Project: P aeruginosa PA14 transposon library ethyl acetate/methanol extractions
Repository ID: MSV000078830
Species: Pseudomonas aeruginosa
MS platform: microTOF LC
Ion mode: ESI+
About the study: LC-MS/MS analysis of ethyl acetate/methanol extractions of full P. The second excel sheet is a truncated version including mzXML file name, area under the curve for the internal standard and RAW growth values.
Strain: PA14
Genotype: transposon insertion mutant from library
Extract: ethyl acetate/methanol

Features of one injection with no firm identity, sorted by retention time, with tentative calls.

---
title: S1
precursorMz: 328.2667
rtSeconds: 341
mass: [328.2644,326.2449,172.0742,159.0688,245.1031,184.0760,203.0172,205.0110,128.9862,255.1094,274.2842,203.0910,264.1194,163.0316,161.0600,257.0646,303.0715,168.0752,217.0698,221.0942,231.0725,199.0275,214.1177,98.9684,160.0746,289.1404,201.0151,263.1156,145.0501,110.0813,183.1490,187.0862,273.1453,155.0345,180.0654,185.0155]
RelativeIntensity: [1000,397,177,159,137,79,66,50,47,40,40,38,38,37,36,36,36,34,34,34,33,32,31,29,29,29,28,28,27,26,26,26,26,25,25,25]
Tentative composition C22H34NO+. This scan alone may not settle the call.

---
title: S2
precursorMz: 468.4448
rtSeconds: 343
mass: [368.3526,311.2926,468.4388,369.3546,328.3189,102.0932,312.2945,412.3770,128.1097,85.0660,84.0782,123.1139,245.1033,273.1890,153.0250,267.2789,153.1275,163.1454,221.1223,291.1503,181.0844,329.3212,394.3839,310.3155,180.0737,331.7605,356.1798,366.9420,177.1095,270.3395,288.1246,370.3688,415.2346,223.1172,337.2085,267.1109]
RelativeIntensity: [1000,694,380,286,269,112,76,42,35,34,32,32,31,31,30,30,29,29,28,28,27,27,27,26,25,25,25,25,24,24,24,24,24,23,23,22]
[M+H]+ of C29H57NO3; a weak lead is CCCCCCCCCCCCCCCCCC(=O)OCCN1C(C)(C)CC(O)CC1(C)C or something close to it. (p = 0.66).
Assigned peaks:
- 468.4388 = C29H58NO3+ (precursor)
- 412.3770 = C25H50NO3+ (C4H8 lost)
- 368.3526 = C23H46NO2+
- 328.3189 = C20H42NO2+
- 311.2926 = C20H39O2+
- 102.0932 = C5H12NO+
Ranked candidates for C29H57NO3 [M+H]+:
- CCCCCCCCCCCCCCCCCC(=O)OCCN1C(C)(C)CC(O)CC1(C)C, p=66%
- something else, p=34%

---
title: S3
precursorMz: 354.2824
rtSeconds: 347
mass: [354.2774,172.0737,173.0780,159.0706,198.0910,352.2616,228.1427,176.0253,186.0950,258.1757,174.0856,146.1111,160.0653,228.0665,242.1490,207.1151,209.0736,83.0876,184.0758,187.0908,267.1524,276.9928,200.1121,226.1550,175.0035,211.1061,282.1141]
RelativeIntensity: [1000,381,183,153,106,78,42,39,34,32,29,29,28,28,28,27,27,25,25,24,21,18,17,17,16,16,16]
Tentative composition C24H36NO+. This scan alone may not settle the call.

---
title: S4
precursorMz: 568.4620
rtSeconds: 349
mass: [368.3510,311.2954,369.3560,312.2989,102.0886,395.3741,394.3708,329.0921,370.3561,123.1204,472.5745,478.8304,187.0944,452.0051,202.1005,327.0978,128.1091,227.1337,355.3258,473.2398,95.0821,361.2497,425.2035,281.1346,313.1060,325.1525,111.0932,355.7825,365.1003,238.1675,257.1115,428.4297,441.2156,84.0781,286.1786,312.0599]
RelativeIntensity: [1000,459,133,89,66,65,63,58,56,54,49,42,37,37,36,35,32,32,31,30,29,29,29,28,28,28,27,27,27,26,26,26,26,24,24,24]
Ion C33H62NO6+, likely [M+H]+ of C33H61NO6; structure open. (p = 0.84).
Assigned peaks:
- 394.3708 = C25H48NO2+
- 368.3510 = C23H46NO2+
- 311.2954 = C20H39O2+
Ranked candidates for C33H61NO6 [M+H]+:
- CCCCCCCCCCCCCCCCCC(=O)OCCN1C(C)(C)CC(OC(=O)CCC(=O)O)CC1(C)C (in silico), p=22%
- something else, p=78%

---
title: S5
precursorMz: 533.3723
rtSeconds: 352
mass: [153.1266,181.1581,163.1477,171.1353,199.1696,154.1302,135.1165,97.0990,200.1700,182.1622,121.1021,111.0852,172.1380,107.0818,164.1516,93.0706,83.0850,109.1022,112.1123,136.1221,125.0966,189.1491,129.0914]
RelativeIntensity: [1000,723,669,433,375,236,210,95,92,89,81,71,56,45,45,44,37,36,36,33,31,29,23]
[M+H]+ of C28H52O9; a weak lead is CCCCCCCCCC(CC(=O)OC(CCCCCCC)CC(=O)O)OC1OC(C)C(O)C(O)C1O or something close to it. (p = 0.52).
Assigned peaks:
- 199.1696 = C12H23O2+
- 181.1581 = C12H21O+
- 163.1477 = C12H19+
- 153.1266 = C10H17O+
- 135.1165 = C10H15+
- 121.1021 = C9H13+
- 93.0706 = C7H9+
Ranked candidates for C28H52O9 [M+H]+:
- CCCCCCCCCC(CC(=O)OC(CCCCCCC)CC(=O)O)OC1OC(C)C(O)C(O)C1O, p=26%
- CCCCCCCCCC(CC(=O)O)OC(=O)CC(CCCCCCC)OC1OC(C)C(O)C(O)C1O, p=18%
- something else, p=56%

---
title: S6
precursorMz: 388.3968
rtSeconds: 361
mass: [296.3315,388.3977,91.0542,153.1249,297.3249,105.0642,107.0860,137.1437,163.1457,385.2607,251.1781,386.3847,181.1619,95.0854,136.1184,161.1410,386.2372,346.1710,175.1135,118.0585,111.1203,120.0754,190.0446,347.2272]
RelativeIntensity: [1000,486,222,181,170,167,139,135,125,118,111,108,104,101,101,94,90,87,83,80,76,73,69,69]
[M]+ of C27H50N; a weak lead is N-Benzyldimethylstearyl ammonium, CCCCCCCCCCCCCCCCCC[N+](C)(C)Cc1ccccc1 or something close to it. (p = 0.67).
Assigned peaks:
- 388.3977 = C27H50N+ (precursor)
- 296.3315 = C20H42N+ (C7H8 lost)
- 107.0860 = C8H11+
- 95.0854 = C7H11+
- 91.0542 = C7H7+
Ranked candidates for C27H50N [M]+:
- N-Benzyldimethylstearyl ammonium, CCCCCCCCCCCCCCCCCC[N+](C)(C)Cc1ccccc1, p=67%
- something else, p=33%

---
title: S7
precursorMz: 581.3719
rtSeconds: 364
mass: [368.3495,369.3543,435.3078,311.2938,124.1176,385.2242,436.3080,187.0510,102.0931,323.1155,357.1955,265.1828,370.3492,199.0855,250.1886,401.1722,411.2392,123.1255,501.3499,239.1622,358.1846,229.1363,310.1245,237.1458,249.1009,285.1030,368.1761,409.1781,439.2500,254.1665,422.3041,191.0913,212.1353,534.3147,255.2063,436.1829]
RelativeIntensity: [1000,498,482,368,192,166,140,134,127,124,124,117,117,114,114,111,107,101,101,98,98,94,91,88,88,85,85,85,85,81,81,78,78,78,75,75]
Ion C30H54NaO9+, likely [M+Na]+ of C30H54O9; structure open. This scan alone may not settle the call. (p = 0.83).
Assigned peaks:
- 501.3499 = C29H50NaO5+ (CH4O4 lost)
- 435.3078 = C24H44NaO5+
- 385.2242 = C20H33O7+
- 311.2938 = C20H39O2+
- 265.1828 = C16H25O3+
- 191.0913 = C8H15O5+
Ranked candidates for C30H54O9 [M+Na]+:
- CCCCCCCC=CC(CC(=O)O)OC(=O)CC(CCCCCCCCC)OC1OC(C)C(O)C(O)C1O (in silico), p=11%
- CCCCCCC=CCCCC(CC(=O)OC(CCCCCCC)CC(=O)O)OC1OC(C)C(O)C(O)C1O, p=4%
- something else, p=85%

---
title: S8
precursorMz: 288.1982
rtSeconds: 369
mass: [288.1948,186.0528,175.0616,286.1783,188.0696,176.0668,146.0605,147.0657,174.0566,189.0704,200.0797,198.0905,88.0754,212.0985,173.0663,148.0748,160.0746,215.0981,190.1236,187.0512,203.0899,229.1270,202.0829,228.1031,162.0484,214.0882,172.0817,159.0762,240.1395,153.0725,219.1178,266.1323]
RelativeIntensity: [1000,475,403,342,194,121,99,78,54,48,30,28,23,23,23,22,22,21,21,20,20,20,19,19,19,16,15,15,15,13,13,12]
Composition C18H26NO2+; not identified further.

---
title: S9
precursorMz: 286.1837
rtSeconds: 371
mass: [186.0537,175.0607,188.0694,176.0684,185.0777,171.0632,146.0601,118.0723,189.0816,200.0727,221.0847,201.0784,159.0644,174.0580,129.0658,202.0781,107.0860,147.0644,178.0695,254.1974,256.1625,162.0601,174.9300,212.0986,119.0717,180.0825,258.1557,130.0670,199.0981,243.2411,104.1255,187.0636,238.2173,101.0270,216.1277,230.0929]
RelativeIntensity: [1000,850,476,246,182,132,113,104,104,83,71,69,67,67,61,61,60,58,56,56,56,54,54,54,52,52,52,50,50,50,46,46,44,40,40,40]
Tentative composition C18H24NO2+. This scan alone may not settle the call. (p = 0.74).
Assigned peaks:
- 200.0727 = C12H10NO2+ (C6H14 lost)
- 188.0694 = C11H10NO2+ (C7H14 lost)
- 186.0537 = C11H8NO2+
- 146.0601 = C9H8NO+
- 107.0860 = C8H11+
Ranked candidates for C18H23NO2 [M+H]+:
- 1-hydroxy-2-(non-1-en-1-yl)quinolin-4-one, CCCCCCCC=Cc1cc(=O)c2ccccc2n1O, p=20%
- CCCCCCCC=Cc1[nH]c2ccccc2c(=O)c1O (in silico), p=7%
- something else, p=73%

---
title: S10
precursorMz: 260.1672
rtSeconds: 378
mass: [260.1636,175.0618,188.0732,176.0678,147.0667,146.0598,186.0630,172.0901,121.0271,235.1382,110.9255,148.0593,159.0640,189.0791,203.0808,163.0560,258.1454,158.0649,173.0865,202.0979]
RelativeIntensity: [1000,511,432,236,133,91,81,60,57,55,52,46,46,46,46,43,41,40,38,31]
[M+H]+ of C16H21NO2; best candidate, uncertain: 2-heptyl-3-hydroxy-4(1H)-Quinolone, CCCCCCCc1nc2ccccc2c(O)c1O.

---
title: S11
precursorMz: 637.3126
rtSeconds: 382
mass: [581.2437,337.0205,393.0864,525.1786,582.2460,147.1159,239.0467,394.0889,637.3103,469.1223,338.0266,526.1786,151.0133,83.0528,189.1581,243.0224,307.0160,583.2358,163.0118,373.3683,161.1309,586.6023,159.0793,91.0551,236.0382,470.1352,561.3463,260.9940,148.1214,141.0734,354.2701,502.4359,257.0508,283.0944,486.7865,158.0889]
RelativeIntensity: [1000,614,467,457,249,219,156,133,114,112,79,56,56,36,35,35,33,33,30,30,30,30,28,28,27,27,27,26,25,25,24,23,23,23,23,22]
Tentative composition C33H51O8P2+. (p = 0.58).
Assigned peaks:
- 637.3103 = C33H51O8P2+ (precursor)
- 581.2437 = C29H43O8P2+ (C4H8 lost)
- 525.1786 = C25H35O8P2+
- 469.1223 = C21H27O8P2+
- 393.0864 = C15H23O8P2+
- 147.1159 = C11H15+
Ranked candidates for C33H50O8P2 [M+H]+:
- CC(C)(C)c1ccc(OP2(=O)OCC3(CO2)COP(=O)(Oc2ccc(C(C)(C)C)cc2C(C)(C)C)OC3)c(C(C)(C)C)c1, p=47%
- something else, p=53%

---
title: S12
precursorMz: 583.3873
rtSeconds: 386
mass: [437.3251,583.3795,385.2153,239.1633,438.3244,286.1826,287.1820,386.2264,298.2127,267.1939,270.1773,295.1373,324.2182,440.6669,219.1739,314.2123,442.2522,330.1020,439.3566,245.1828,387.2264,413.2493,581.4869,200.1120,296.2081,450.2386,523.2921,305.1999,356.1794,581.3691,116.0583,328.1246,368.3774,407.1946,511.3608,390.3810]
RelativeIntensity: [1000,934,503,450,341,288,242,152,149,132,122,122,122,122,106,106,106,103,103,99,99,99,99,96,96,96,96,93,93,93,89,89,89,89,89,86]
Tentative composition C30H56NaO9+. This scan alone may not settle the call. (p = 0.66).
Assigned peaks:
- 583.3795 = C30H56NaO9+ (precursor)
- 385.2153 = C18H34NaO7+
- 295.1373 = C12H23O8+
Ranked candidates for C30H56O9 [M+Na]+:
- CCCCCCCCCC(CC(=O)O)OC(=O)CC(CCCCCCCCC)OC1OC(C)C(O)C(O)C1O, p=31%
- something else, p=69%

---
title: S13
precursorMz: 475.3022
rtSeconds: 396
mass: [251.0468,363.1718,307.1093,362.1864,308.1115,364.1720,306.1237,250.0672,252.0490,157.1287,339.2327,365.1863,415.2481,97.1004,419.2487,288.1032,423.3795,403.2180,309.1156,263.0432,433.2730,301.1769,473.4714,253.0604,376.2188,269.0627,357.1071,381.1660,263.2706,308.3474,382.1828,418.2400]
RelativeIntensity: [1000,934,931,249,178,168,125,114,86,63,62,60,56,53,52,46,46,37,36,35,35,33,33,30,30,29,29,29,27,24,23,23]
[M+H]+ of C28H43O4P; best candidate, uncertain: bis(2,4-ditert-butylphenyl) hydrogen phosphate, CC(C)(C)c1ccc(OP(=O)(O)Oc2ccc(C(C)(C)C)cc2C(C)(C)C)c(C(C)(C)C)c1. (p = 0.69).
Assigned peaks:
- 365.1863 = C20H30O4P+
- 363.1718 = C20H28O4P+
- 307.1093 = C16H20O4P+
- 97.1004 = C7H13+
Ranked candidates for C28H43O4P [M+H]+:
- bis(2,4-ditert-butylphenyl) hydrogen phosphate, CC(C)(C)c1ccc(OP(=O)(O)Oc2ccc(C(C)(C)C)cc2C(C)(C)C)c(C(C)(C)C)c1, p=69%
- something else, p=31%

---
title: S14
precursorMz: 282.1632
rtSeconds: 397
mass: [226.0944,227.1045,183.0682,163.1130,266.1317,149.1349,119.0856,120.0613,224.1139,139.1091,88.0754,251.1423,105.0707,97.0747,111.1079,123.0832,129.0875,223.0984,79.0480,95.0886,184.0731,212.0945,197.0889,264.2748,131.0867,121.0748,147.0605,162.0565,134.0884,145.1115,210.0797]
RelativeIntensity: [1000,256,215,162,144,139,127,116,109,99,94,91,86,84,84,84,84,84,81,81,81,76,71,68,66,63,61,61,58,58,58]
Tentative composition C17H20N3O+. This scan alone may not settle the call. Some main peaks are unassigned, so the spectrum may be mixed.

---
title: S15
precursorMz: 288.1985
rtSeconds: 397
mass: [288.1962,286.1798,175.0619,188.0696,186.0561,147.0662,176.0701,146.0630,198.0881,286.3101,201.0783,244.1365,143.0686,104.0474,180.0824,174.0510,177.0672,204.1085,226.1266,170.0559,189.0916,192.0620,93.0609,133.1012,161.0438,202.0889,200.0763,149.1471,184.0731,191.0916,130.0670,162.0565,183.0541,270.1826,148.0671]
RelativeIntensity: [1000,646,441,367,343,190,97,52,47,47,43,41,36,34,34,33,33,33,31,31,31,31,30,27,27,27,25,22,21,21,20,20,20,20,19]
Reads as calcium adduct ion (CaC17H30N+). (p = 0.56)
